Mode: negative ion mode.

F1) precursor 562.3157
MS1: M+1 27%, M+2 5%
strong (>30%): 277.2170 [C18H29O2-] 502.2946 [C25H45NO7P-]
medium (5-30%): 54.2464 73.4303 78.9574 125.2040 268.5356
Annotation: C27H49NO9P-; most likely C26H48NO7P as [M+HCOO]-. No structure assigned. Likely class: Glycerophospholipids. tR 0.9 min. Energy setting: 40.

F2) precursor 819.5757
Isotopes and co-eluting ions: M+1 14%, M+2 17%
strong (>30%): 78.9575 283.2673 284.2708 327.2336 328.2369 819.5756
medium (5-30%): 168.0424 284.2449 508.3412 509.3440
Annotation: The ion is C47H81NO8P-. The selected precursor is its M+1 isotope peak. tR 8.7 min. Energy setting: 40.

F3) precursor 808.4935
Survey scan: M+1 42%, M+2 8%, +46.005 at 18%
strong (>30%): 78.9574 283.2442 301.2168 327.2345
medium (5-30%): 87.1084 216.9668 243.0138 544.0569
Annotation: The ion is C47H71NO8P-. tR 4.5 min. Energy setting: 40.

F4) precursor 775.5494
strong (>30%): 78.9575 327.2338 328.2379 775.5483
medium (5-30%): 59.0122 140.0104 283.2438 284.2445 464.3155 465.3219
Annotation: The ion is C45H77NO7P-. The selected precursor is its M+1 isotope peak. tR 11.3 min. Energy setting: 40.

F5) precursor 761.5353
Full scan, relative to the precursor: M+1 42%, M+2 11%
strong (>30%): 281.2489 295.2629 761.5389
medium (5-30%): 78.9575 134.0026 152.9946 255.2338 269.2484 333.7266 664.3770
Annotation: Ion formula probably C44H75NO7P-. The selected precursor is its M+1 isotope peak. tR 8.5 min. Energy setting: 40.

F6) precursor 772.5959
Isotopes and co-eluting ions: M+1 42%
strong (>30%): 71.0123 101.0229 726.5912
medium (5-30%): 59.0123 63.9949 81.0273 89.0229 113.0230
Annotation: Ion formula probably C43H82NO10-. Some main peaks are unassigned, so the spectrum may be mixed. tR 9.7 min. Energy setting: 40.

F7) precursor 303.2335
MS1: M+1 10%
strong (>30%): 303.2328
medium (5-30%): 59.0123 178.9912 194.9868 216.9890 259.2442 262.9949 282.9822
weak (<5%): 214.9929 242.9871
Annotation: The ion is C20H31O2-. tR 2.1 min. Energy setting: 40.

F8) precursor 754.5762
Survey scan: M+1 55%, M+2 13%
strong (>30%): 279.2328 [C18H31O2-] 754.5771 [C43H81NO7P- precursor]
medium (5-30%): 78.9575 307.2638 [C20H35O2-] 492.3449 [C25H51NO6P-]
weak (<5%): 140.0107 196.0381 281.2485 309.2795 335.2968
Annotation: Probably PE O-38:3, C43H82NO7P, as [M-H]-. tR 13.5 min. Energy setting: 40.

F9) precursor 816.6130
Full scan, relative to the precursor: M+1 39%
strong (>30%): 78.9575 281.2488 [C18H33O2-] 756.5927 [C43H83NO7P-]
medium (5-30%): 225.8500 250.7524 287.2488 358.9343 457.5300 549.2462 729.5498
Annotation: Tentatively the lipid PE O-38:2 (C43H84NO7P, [M+CH3COO]-). This ion alone may not settle the call. tR 13.3 min. Energy setting: 40.

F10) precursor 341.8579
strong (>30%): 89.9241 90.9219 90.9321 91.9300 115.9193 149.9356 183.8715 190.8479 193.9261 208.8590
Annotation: Likely inorganic or metal-containing ion. tR 3.9 min. Energy setting: 40.

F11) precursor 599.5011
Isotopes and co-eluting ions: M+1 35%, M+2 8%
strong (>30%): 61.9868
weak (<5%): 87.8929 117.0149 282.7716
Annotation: Likely inorganic or metal-containing ion. tR 9.2 min. Energy setting: 40.

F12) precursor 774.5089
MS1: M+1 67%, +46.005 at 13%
strong (>30%): 78.9575 267.2333 [C17H31O2-] 283.2434 [C21H31-] 327.2336 [C22H31O2-] 774.5007 [C44H73NO8P- precursor]
medium (5-30%): 255.2337 464.2790 541.3859 [C27H58O8P-] 633.2212 714.5151
Annotation: Ion formula probably C44H73NO8P-. tR 6.2 min. Energy setting: 40.

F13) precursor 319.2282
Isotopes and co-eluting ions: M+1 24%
strong (>30%): 59.0123 179.1069 [C11H15O2-] 319.2278 [C20H31O3- precursor]
medium (5-30%): 116.9945 163.1115 166.9921 207.1016 [C12H15O3-] 214.9933 257.2274 [C19H29-] 301.2169 [C20H29O2-]
Annotation: Probably FA 20:4;O, C20H32O3, as [M-H]-. tR 1.0 min. Energy setting: 40.

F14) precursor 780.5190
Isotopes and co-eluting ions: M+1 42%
strong (>30%): 303.2333 [C20H31O2-] 780.5222 [C43H75NO9P- precursor]
medium (5-30%): 75.8914 78.9575 164.1374 262.0289 335.3456 697.1592
Annotation: Ion formula probably C43H75NO9P-. tR 6.9 min. Energy setting: 40.

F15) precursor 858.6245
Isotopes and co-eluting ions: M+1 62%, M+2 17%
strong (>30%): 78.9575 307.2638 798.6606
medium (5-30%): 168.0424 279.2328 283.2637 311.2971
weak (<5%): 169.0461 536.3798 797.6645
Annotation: The ion is C47H89NO10P-. This scan alone may not settle the call. Some main peaks are unassigned, so the spectrum may be mixed. tR 13.2 min. Energy setting: 40.

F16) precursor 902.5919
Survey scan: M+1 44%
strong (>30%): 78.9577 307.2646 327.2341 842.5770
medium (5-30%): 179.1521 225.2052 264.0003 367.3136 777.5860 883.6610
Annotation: The ion is C51H85NO10P-. tR 6.9 min. Energy setting: 40.

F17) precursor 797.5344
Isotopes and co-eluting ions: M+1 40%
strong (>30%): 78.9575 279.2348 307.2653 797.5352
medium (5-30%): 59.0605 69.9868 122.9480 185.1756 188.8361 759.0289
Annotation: Ion formula probably C44H78O10P-. tR 6.4 min. Energy setting: 40.

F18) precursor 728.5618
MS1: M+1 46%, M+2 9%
strong (>30%): 279.2331 [C18H31O2-]
medium (5-30%): 78.9574 728.5623 [C41H79NO7P- precursor]
weak (<5%): 140.0107 175.1776 280.2340 429.4508 448.3195 466.3305 [C23H49NO6P-] 533.2563
Annotation: C41H79NO7P-; most likely C41H80NO7P as [M-H]-. No structure assigned. Likely class: Glycerophospholipids. tR 12.6 min. Energy setting: 40.

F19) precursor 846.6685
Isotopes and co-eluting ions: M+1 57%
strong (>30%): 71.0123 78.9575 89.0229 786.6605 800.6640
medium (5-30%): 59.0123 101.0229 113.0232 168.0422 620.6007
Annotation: Ion formula probably C47H92NO11-. tR 13.8 min. Energy setting: 40.

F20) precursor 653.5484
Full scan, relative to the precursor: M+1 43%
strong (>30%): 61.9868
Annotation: Likely inorganic or metal-containing ion. tR 13.0 min. Energy setting: 40.

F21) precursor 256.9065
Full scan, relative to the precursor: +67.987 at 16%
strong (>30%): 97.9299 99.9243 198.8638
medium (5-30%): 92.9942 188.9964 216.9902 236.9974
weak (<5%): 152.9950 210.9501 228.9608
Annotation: Likely inorganic or metal-containing ion. tR 3.8 min. Energy setting: 40.

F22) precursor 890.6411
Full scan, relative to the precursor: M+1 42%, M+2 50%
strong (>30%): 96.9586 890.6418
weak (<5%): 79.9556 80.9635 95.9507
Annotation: Ion formula probably C48H92NO11S-. tR 13.3 min. Energy setting: 40.

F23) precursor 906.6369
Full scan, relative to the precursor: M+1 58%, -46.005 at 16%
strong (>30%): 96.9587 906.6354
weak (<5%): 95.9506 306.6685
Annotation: Ion formula probably C48H92NO12S-. tR 13.2 min. Energy setting: 40.

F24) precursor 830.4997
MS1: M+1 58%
strong (>30%): 78.9575 152.9948 [C3H6O5P-] 279.2325 [C18H31O2-] 303.2339 439.2259 [C23H36O6P-] 743.4710
medium (5-30%): 327.2356 374.4207 415.2238 [C21H36O6P-] 463.2257 [C25H36O6P-]
Annotation: The ion is C46H73NO10P-. Likely class: Glycerophospholipids. tR 4.3 min. Energy setting: 40.

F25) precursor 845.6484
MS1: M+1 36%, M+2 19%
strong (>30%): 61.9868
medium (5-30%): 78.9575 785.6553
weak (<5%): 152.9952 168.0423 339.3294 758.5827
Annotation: Ion formula probably C47H91NO9P-. The selected precursor is its M+1 isotope peak. tR 13.7 min. Energy setting: 40.

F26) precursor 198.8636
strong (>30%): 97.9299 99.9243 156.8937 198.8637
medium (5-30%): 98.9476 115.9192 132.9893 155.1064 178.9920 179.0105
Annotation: Likely inorganic or metal-containing ion. tR 5.6 min. Energy setting: 40.

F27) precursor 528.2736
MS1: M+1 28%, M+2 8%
strong (>30%): 303.2327 [C20H31O2-]
medium (5-30%): 78.9574 140.0106 224.0696 [C7H15NO5P-] 242.0448 [C13H8NO4-] 259.2439
weak (<5%): 125.9476 426.2525 455.6807 467.9977
Annotation: C26H43NO8P-; most likely C26H44NO8P as [M-H]-. No structure assigned. Likely class: Glycerophospholipids. tR 1.0 min. Energy setting: 40.
Possible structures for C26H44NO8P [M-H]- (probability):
0.12 CCCCCC=CCC=CCC=CCC=CCCCC(=O)OC(COC=O)COP(=O)(O)OCCN (in silico)
0.06 CCCCCC=CCC=CCC=CCC=CCCCC(=O)OCC(COP(=O)(O)OCCN)OC=O (in silico)
0.82 something else

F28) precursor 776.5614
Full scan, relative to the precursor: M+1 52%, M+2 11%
strong (>30%): 329.2491 [C22H33O2-] 776.5632 [C45H79NO7P- precursor]
medium (5-30%): 78.9575 115.9194 140.0105 196.0365 285.2583 [C21H33-] 446.3040 [C23H45NO5P-] 464.3144 [C23H47NO6P-]
weak (<5%): 301.2154
Annotation: Ion formula probably C45H79NO7P-. The call may need more than this one scan. tR 13.0 min. Energy setting: 40.

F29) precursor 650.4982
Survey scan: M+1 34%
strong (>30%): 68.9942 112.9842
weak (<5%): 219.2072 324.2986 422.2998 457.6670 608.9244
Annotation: Ion formula probably C36H69NNaO7-. This ion alone may not settle the call. Some main peaks are unassigned, so the spectrum may be mixed. tR 9.2 min. Energy setting: 40.

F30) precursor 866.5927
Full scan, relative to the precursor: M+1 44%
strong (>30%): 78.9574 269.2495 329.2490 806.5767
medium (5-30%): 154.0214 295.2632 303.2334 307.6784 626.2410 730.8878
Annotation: The ion is C48H85NO10P-. tR 8.3 min. Energy setting: 40.

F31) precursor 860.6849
strong (>30%): 78.9575 283.2643 [C18H35O2-] 309.2800 [C20H37O2-] 800.6215
medium (5-30%): 168.0423 255.2324 [C16H31O2-] 337.3112 [C22H41O2-]
weak (<5%): 80.9618 224.0695 508.3420
Annotation: Ion formula probably C48H94NO11-. This ion alone may not settle the call. The spectrum may be mixed. tR 13.5 min. Energy setting: 40.

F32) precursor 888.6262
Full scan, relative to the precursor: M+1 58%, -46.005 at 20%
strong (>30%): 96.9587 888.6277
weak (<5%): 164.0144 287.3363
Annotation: Ion formula probably C48H90NO11S-. tR 11.3 min. Energy setting: 40.

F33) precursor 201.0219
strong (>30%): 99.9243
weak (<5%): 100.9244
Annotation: Likely inorganic or metal-containing ion. tR 0.7 min. Energy setting: 40.

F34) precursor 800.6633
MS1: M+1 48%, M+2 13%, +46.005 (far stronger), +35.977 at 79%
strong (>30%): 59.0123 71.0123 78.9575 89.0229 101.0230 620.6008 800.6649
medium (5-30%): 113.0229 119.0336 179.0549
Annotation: Ion formula probably C46H90NO9-. This ion alone may not settle the call. tR 13.8 min. Energy setting: 40.

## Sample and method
Source: Mus musculus
Acquired on: Thermo Q Exactive Plus Orbitrap
Study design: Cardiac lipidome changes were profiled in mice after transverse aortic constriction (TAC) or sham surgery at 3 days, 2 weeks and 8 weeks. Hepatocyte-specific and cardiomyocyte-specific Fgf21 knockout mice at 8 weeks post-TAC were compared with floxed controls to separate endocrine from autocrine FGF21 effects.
Time: 2 weeks post-surgery
Genotype: Fgf21 floxed control (wild type)
Material: heart
Treatment: sham surgery (control)
Method: negative ion mode, reversed phase C18
Project: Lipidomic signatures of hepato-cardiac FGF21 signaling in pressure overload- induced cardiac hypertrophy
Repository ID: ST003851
